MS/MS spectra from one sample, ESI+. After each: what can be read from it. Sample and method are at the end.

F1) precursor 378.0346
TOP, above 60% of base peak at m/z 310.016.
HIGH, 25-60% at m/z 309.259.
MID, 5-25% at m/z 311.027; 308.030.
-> Reads as inorganic or metal-containing ion. This scan alone may not settle the call. Estimated probability 0.78. Elutes at 23.9 min. Collision energy 35.

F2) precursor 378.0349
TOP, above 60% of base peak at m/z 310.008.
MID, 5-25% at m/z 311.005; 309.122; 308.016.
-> Reads as inorganic or metal-containing ion. This scan alone may not settle the call. Estimated probability 0.78. Elutes at 23.8 min. Collision energy 35.

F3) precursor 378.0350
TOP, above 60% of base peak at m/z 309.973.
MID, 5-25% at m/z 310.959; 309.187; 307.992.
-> Reads as inorganic or metal-containing ion. Estimated probability 0.65. Elutes at 23.9 min. Collision energy 35.

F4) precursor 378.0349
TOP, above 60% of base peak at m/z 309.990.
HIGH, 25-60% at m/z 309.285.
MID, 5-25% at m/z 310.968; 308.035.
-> Reads as inorganic or metal-containing ion. This scan alone may not settle the call. Estimated probability 0.78. Elutes at 23.8 min. Collision energy 35.

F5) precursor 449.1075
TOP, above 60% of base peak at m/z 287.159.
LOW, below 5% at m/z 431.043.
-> Ion formula probably C21H21O11+. This scan alone may not settle the call. Much of the strong signal is not assigned to this ion. Elutes at 23.8 min. Collision energy 35.

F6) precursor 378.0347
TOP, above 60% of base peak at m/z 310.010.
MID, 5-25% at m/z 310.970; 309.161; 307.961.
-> Reads as inorganic or metal-containing ion. This scan alone may not settle the call. Estimated probability 0.78. Elutes at 23.8 min. Collision energy 35.

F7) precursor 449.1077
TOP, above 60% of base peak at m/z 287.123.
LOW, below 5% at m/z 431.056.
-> Ion formula probably C21H21O11+. This scan alone may not settle the call. Much of the strong signal is not assigned to this ion. Elutes at 23.7 min. Collision energy 35.

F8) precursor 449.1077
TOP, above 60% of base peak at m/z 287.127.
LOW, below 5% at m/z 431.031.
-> Ion formula probably C21H21O11+. This scan alone may not settle the call. Estimated probability 0.77. Elutes at 23.9 min. Collision energy 35.
Assigned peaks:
287.127 = C17H19O4+ (C4H2O7 lost)

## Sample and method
Listed for the study as a whole: Jatropha curcas, blank sample
MS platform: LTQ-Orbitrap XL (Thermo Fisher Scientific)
Sample: isolate: KDRI2022_SE15_JC0001; organism: Jatropha curcas; tissue: fruit
Project: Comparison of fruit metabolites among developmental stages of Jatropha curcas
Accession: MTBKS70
